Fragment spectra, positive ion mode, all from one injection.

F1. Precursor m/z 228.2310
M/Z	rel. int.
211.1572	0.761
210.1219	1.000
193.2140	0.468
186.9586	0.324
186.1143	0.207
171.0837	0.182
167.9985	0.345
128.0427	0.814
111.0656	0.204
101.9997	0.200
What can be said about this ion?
Tentative composition C14H30NO+. Some main peaks are unassigned, so the spectrum may be mixed. RT 33.0 min.

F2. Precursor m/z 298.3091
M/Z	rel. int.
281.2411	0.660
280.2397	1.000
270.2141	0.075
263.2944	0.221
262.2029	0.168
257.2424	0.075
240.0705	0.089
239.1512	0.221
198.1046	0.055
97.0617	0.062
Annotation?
Tentative composition C19H40NO+. Some main peaks are unassigned, so the spectrum may be mixed. RT 33.0 min.

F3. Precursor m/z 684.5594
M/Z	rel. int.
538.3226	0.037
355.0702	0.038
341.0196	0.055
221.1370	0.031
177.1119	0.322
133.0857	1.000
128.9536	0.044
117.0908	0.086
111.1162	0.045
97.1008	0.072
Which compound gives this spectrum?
Tentatively CCCCCCCCCCCCCCCCCCOCCOCCOCCOCCOCCOCCOCCOCCOCCO or a related isomer (C36H74O10, [M+NH4]+). Class: Organooxygen compounds. RT 32.9 min.
Peak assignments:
- 117.0908 C6H13O2+
- 111.1162 C8H15+
- 97.1008 C7H13+
Candidates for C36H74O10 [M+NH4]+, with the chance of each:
- CCCCCCCCCCCCCCCCCCOCCOCCOCCOCCOCCOCCOCCOCCOCCO 0.62
- none of these 0.38

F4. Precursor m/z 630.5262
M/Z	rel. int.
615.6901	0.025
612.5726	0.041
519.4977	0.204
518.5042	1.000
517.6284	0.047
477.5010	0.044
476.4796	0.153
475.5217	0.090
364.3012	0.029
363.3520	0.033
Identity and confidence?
Reads as inorganic or metal-containing ion. RT 33.0 min.

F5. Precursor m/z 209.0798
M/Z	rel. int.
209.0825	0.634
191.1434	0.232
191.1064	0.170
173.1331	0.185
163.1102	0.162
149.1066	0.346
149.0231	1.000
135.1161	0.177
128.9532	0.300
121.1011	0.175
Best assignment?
Tentative composition C11H13O4+. RT 32.6 min.

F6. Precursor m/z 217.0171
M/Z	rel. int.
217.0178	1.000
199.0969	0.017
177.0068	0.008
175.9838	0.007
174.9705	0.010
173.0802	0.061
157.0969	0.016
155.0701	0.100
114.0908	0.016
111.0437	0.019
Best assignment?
No formula scored well. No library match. RT 33.1 min.

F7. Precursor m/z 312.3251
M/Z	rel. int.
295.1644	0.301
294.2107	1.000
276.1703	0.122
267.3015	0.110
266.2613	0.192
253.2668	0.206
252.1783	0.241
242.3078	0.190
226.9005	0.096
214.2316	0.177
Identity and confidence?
Tentative composition C20H42NO+. This scan alone may not settle the call. RT 32.9 min.

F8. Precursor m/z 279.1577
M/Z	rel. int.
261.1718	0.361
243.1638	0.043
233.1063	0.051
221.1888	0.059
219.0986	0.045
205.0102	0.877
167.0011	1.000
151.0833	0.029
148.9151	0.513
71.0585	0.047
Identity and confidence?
The ion is C16H23O4+. This scan alone may not settle the call. Some main peaks are unassigned, so the spectrum may be mixed. RT 32.8 min.

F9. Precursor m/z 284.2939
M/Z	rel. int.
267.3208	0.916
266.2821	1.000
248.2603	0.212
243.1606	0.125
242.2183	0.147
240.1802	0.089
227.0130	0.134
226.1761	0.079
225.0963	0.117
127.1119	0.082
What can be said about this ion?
Tentative composition C18H38NO+. Some main peaks are unassigned, so the spectrum may be mixed. RT 33.1 min.

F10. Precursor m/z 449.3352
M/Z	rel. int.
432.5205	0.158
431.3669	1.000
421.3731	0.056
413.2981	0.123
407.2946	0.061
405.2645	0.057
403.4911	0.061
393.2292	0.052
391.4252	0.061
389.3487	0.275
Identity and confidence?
Tentative composition C26H45N2O4+. This scan alone may not settle the call. Some main peaks are unassigned, so the spectrum may be mixed. RT 33.3 min.

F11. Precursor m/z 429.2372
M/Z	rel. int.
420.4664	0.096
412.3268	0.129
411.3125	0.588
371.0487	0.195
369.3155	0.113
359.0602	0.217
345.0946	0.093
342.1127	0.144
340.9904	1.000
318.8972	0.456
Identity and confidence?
Reads as siloxane background ion. This scan alone may not settle the call. RT 32.8 min.

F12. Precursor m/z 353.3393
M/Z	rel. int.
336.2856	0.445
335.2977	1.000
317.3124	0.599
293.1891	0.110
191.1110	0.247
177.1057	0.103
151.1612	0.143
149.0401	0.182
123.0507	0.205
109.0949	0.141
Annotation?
The ion is C23H45O2+. This scan alone may not settle the call. Some main peaks are unassigned, so the spectrum may be mixed. RT 33.2 min.

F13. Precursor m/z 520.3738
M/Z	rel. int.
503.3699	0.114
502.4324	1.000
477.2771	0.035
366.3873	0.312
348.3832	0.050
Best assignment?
The ion is C27H55NO6P+. This scan alone may not settle the call. Some main peaks are unassigned, so the spectrum may be mixed. RT 33.2 min.

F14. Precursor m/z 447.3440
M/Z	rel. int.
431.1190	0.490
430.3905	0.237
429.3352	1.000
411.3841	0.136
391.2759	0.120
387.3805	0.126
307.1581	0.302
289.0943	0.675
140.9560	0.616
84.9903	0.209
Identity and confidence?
Tentative composition C28H47O4+. Some main peaks are unassigned, so the spectrum may be mixed. RT 32.9 min.

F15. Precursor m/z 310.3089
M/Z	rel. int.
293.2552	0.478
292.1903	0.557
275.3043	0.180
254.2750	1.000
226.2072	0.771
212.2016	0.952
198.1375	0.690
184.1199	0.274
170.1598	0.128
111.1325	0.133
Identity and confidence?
Tentative composition C20H40NO+. Some main peaks are unassigned, so the spectrum may be mixed. RT 32.6 min.

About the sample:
Species: Homo sapiens
MS platform: LTQ Orbitrap Velos
Study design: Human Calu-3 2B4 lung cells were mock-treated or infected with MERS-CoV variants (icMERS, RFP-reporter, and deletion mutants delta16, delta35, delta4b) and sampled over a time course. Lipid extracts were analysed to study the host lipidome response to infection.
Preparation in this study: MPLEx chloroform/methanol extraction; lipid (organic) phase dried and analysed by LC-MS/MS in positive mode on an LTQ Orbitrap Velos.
Time: 0 hours
Method: lipidomics, positive mode
Material: Calu-3 2B4 cells
Treatment: icMERS-CoV infection
Data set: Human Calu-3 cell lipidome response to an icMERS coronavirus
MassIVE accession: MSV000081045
